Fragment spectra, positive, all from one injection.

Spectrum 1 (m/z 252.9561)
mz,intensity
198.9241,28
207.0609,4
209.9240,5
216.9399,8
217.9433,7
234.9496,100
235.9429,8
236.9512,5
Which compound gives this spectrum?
Likely inorganic or metal-containing ion. tR 47 s.

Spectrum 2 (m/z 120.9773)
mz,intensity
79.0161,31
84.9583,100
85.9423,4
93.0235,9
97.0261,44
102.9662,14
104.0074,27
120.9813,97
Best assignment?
Likely inorganic or metal-containing ion. tR 47 s.

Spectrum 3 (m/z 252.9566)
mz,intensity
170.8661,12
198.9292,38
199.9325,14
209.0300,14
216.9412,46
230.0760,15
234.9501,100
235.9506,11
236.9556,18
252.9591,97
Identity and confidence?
Likely inorganic or metal-containing ion. tR 50 s.

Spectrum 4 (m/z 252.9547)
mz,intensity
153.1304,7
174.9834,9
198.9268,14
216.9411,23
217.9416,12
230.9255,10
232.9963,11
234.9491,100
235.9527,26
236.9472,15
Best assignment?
Likely inorganic or metal-containing ion. tR 54 s.

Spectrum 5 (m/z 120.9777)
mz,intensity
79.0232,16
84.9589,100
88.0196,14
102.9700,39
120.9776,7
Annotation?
Likely inorganic or metal-containing ion. tR 56 s.

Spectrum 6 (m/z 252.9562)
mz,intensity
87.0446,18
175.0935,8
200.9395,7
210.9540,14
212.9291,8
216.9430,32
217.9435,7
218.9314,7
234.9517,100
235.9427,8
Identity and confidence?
Likely inorganic or metal-containing ion. A better scan would help confirm this. tR 57 s.

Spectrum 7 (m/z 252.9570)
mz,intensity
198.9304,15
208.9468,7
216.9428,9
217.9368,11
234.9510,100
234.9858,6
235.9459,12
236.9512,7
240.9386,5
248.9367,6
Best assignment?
Likely inorganic or metal-containing ion. tR 58 s.

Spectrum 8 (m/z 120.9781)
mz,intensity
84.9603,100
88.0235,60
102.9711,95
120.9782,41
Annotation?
Likely inorganic or metal-containing ion. A better scan would help confirm this. tR 60 s.

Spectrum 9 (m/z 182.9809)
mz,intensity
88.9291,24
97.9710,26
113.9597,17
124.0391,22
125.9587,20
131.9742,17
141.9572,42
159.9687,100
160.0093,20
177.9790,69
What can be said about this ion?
Likely inorganic or metal-containing ion. tR 60 s.

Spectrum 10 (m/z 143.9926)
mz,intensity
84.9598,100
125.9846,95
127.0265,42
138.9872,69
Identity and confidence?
Likely inorganic or metal-containing ion. A better scan would help confirm this. tR 61 s.

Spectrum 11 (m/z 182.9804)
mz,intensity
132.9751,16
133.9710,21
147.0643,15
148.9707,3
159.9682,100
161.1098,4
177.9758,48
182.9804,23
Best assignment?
Likely inorganic or metal-containing ion. A better scan would help confirm this. tR 63 s.

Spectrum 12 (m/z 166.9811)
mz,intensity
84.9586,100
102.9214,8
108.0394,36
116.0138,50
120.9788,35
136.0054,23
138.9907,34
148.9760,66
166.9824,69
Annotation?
Likely inorganic or metal-containing ion. A better scan would help confirm this. tR 65 s.

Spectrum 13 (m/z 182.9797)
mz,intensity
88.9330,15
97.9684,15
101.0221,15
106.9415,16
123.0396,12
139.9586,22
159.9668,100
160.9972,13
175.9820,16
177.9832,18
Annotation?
Likely inorganic or metal-containing ion. A better scan would help confirm this. tR 68 s.

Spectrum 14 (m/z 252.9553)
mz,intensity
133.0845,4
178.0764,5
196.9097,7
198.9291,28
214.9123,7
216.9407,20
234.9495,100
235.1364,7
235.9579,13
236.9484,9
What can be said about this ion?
Likely inorganic or metal-containing ion. tR 69 s.

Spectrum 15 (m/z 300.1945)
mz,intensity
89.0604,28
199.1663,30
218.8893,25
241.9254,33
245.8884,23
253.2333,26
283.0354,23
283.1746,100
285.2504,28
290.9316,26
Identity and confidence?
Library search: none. Formula: undetermined. tR 73 s.

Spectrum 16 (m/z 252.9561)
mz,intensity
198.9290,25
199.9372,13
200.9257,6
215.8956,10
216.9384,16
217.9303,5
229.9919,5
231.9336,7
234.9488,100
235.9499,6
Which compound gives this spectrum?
Likely inorganic or metal-containing ion. tR 75 s.

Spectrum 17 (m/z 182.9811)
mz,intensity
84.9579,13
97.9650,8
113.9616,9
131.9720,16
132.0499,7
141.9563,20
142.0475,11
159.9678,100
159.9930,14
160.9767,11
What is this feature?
Likely inorganic or metal-containing ion. tR 75 s.

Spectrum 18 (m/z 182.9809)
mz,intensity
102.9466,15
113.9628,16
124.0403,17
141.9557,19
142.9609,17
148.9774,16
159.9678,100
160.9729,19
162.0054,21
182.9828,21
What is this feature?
Likely inorganic or metal-containing ion. A better scan would help confirm this. tR 76 s.

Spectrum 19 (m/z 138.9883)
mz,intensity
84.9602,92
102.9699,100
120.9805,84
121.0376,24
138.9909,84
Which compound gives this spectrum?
Likely inorganic or metal-containing ion. A better scan would help confirm this. tR 77 s.

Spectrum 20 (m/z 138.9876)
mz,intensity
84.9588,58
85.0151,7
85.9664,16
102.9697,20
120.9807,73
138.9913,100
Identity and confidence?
Likely inorganic or metal-containing ion. A better scan would help confirm this. tR 79 s.

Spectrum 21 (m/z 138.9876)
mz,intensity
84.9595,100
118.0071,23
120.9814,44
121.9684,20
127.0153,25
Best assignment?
Likely inorganic or metal-containing ion. A better scan would help confirm this. tR 82 s.

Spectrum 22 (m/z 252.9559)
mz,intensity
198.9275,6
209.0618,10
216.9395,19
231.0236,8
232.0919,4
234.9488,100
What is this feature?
Likely inorganic or metal-containing ion. tR 91 s.

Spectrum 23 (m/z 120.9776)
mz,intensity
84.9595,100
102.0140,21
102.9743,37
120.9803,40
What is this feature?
Likely inorganic or metal-containing ion. A better scan would help confirm this. tR 94 s.

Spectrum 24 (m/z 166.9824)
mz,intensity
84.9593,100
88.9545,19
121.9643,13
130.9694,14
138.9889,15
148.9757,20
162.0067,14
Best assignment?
Likely inorganic or metal-containing ion. tR 103 s.

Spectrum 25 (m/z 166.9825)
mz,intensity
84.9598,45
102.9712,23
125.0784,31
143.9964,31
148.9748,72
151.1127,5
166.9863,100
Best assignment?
Likely inorganic or metal-containing ion. A better scan would help confirm this. tR 104 s.

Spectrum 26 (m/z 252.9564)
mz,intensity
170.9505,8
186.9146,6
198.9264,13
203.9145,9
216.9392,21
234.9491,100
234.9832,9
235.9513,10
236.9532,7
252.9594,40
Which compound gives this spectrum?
Likely inorganic or metal-containing ion. tR 106 s.

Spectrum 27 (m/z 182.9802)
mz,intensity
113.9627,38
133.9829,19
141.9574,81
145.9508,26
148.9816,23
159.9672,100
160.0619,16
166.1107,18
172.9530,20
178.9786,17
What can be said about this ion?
Likely inorganic or metal-containing ion. A better scan would help confirm this. tR 107 s.

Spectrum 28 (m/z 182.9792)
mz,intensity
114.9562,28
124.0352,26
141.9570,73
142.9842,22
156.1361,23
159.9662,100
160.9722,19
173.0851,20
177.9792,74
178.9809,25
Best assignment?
Likely inorganic or metal-containing ion. A better scan would help confirm this. tR 108 s.

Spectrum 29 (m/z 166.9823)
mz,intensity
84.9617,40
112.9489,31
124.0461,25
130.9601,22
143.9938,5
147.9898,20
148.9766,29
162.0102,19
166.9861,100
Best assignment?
Likely inorganic or metal-containing ion. A better scan would help confirm this. tR 111 s.

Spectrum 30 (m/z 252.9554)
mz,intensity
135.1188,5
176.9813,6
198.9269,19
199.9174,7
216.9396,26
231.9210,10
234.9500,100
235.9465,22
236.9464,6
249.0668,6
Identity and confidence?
Likely inorganic or metal-containing ion. tR 118 s.

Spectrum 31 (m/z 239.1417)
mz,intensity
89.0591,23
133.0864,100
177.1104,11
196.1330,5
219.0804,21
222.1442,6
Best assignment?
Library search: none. Candidate ion formulas, none certain: C10H24O4P+ 0.18. tR 121 s.

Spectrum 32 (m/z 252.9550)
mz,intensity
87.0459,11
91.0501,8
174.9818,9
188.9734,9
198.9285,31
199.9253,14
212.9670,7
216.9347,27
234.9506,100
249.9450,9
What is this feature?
Likely inorganic or metal-containing ion. tR 122 s.

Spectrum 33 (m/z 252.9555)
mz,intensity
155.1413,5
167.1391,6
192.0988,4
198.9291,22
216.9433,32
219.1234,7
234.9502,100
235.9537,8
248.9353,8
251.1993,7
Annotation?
Likely inorganic or metal-containing ion. tR 124 s.

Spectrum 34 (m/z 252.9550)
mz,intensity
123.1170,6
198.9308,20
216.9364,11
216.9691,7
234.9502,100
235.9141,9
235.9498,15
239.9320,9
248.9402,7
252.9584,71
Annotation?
Likely inorganic or metal-containing ion. tR 125 s.

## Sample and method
Acquired on: maXis
Preparation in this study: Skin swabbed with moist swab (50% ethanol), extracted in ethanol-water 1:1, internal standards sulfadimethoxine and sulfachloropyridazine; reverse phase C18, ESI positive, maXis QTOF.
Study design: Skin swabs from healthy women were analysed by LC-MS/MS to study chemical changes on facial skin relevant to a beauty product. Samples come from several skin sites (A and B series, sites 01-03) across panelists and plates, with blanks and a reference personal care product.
Run details: run type: pooled QC; method: C18 reverse phase, ESI positive, maXis
Project: Shiseido skin samples
